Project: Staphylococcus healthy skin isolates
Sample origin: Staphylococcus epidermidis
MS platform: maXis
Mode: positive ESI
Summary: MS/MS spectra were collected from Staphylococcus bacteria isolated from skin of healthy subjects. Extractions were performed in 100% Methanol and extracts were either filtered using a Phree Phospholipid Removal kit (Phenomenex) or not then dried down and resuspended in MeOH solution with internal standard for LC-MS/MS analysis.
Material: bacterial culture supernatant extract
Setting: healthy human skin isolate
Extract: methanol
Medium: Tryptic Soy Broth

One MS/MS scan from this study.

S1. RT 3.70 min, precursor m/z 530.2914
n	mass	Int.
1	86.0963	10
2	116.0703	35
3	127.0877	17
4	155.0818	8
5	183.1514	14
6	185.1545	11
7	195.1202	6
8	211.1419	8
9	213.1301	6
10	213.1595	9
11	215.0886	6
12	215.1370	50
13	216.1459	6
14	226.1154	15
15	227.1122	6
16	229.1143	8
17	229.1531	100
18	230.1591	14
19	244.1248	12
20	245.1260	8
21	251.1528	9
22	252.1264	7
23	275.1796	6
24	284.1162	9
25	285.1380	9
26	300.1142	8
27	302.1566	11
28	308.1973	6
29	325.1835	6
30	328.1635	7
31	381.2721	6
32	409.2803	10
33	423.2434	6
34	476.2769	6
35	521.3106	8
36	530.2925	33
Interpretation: Low-mass fragments fit 116.0703 C5H10NO2+, 86.0963 C5H12N+.
